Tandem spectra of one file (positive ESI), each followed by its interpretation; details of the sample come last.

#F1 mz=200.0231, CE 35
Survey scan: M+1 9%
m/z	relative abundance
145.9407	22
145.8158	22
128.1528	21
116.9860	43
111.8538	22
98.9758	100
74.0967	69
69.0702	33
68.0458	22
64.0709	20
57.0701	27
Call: Reads as inorganic or metal-containing ion. Confidence 0.80. It comes off at 9.9 min.

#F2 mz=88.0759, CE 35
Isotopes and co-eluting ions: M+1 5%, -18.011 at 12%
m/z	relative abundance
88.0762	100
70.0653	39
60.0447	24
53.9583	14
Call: Likely formula C4H9NO ([M+H]+, ion C4H10NO+). Confidence 0.79. It comes off at 9.9 min.
Candidates for C4H9NO [M+H]+, with the chance of each: 2-aminobut-3-en-2-ol, C=CC(C)(N)O, p=0.28 | 1-ethylaziridin-2-ol, CCN1CC1O, p=0.10 | 1-(methylamino)prop-1-en-1-ol, CC=C(O)NC, p=0.08 | 2-(1-Aziridinyl)ethanol, OCCN1CC1, p=0.06 | none of these, p=0.48
Peak assignments: m/z 60.0447 C2H6NO+ | m/z 70.0653 C4H8N+ | m/z 88.0762 C4H10NO+ (precursor)

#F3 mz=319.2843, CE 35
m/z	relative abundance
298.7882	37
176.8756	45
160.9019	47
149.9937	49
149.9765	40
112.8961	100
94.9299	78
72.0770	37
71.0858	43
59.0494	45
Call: Tentative composition C18H39O4+. Another ion of the same compound would help confirm this. Much of the strong signal is not assigned to this ion. The spectrum may be mixed. It comes off at 9.9 min.

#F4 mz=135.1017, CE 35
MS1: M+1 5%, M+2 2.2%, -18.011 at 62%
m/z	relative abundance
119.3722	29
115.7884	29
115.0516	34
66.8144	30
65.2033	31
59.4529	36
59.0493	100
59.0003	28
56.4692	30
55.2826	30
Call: Likely formula C6H14O3 ([M+H]+, ion C6H15O3+). Much of the strong signal is not assigned to this ion. It comes off at 9.9 min.

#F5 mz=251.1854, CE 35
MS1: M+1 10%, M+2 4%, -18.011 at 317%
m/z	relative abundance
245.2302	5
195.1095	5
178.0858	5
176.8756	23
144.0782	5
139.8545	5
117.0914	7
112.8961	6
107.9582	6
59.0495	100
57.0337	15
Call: [M+H]+ of C12H26O5; best candidate, uncertain: Tetrapropylene glycol, CC(O)COC(C)COC(C)COC(C)CO. A better scan would help confirm this. Confidence 0.59. It comes off at 9.9 min.
Candidates for C12H26O5 [M+H]+, with the chance of each: Tetrapropylene glycol, CC(O)COC(C)COC(C)COC(C)CO, p=0.59 | CC(O)COC(C)COCC(C)OCC(C)O, p=0.04 | none of these, p=0.37
Peak assignments: m/z 57.0337 C3H5O+ | m/z 59.0495 C3H7O+ | m/z 117.0914 C6H13O2+

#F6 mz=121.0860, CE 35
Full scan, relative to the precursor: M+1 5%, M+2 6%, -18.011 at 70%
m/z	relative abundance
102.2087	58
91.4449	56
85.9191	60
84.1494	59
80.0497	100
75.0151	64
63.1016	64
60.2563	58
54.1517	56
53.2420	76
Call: Likely formula C5H12O3 ([M+H]+, ion C5H13O3+). Much of the strong signal is not assigned to this ion. It comes off at 9.9 min.

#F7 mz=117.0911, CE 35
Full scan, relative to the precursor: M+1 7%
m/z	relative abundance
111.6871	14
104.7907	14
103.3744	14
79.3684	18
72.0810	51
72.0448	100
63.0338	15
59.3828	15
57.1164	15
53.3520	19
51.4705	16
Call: Likely formula C6H12O2 ([M+H]+, ion C6H13O2+). Much of the strong signal is not assigned to this ion. It comes off at 9.9 min.

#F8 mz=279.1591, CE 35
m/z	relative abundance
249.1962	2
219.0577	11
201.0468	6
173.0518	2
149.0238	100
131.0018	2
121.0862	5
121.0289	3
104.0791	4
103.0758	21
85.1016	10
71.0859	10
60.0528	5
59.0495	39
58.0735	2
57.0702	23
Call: Likely formula C16H22O4 ([M+H]+, ion C16H23O4+). Likely class: Benzene and substituted derivatives. Confidence 0.80. The spectrum may be mixed. It comes off at 9.9 min.
Candidates for C16H22O4 [M+H]+, with the chance of each: Diisobutyl phthalate, CC(C)COC(=O)c1ccccc1C(=O)OCC(C)C, p=0.16 | Octyl hydrogen phthalate, CCCCCCCCOC(=O)c1ccccc1C(=O)O, p=0.07 | Dibutyl phthalate, CCCCOC(=O)c1ccccc1C(=O)OCCCC, p=0.05 | none of these, p=0.72
Peak assignments: m/z 57.0702 C4H9+ | m/z 59.0495 C3H7O+ | m/z 71.0859 C5H11+ | m/z 85.1016 C6H13+ | m/z 103.0758 C5H11O2+ | m/z 121.0862 C5H13O3+ | m/z 149.0238 C8H5O3+

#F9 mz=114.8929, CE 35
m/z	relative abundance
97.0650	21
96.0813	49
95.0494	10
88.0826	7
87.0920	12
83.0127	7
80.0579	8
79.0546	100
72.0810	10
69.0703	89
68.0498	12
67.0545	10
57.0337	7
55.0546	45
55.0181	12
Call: Not annotated. The spectrum may be mixed. It comes off at 9.9 min.

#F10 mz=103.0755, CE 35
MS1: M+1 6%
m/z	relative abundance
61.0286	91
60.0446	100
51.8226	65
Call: Likely formula C5H10O2 ([M+H]+, ion C5H11O2+). Much of the strong signal is not assigned to this ion. It comes off at 10.0 min.

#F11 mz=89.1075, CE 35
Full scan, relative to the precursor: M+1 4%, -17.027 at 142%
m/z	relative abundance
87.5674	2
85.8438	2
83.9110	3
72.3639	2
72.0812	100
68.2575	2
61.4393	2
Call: Likely formula C4H12N2 ([M+H]+, ion C4H13N2+). Likely class: Organonitrogen compounds. A better scan would help confirm this. Confidence 0.79. It comes off at 10.0 min.
Candidates for C4H12N2 [M+H]+, with the chance of each: Putrescine, NCCCCN, p=0.33 | 1,1-Dimethylethylenediamine, CN(C)CCN, p=0.04 | N-Ethylethylenediamine, CCNCCN, p=0.03 | none of these, p=0.60
Peak assignments: m/z 72.0812 C4H10N+

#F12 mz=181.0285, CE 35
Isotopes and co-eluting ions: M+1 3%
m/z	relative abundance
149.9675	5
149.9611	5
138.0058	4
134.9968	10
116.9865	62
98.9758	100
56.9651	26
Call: Reads as inorganic or metal-containing ion. Confidence 0.80. It comes off at 10.0 min.

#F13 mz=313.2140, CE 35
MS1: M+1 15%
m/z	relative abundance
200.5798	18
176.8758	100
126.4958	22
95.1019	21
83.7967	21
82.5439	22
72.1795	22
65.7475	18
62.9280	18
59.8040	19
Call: Composition C16H34KO3+; not identified further. Another ion of the same compound would help confirm this. Much of the strong signal is not assigned to this ion. It comes off at 10.0 min.

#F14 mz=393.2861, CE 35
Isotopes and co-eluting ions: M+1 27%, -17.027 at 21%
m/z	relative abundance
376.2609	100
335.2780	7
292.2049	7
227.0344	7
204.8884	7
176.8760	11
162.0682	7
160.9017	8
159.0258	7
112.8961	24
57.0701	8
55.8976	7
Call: [M+NH4]+ of C21H33N3O3; best candidate, uncertain: CC(C)(C)C(=O)Nc1cc(NC(=O)C(C)(C)C)cc(NC(=O)C(C)(C)C)c1. Likely class: Benzene and substituted derivatives. A better scan would help confirm this. Confidence 0.55. It comes off at 10.0 min.
Candidates for C21H33N3O3 [M+NH4]+, with the chance of each: CC(C)(C)C(=O)Nc1cc(NC(=O)C(C)(C)C)cc(NC(=O)C(C)(C)C)c1, p=0.55 | none of these, p=0.45
Peak assignments: m/z 57.0701 C4H9+ | m/z 376.2609 C21H34N3O3+

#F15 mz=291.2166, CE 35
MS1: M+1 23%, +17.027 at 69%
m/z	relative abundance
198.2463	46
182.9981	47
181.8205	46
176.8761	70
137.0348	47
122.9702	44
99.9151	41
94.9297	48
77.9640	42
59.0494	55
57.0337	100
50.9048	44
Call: Tentative composition C15H31O5+. Much of the strong signal is not assigned to this ion. It comes off at 10.0 min.

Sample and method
Organism: Vibrio cholerae
Mass spectrometer: Thermo Fusion Orbitrap
Method: hilic pos
Material: bacterial cells
Strain: N16961 background
Dataset: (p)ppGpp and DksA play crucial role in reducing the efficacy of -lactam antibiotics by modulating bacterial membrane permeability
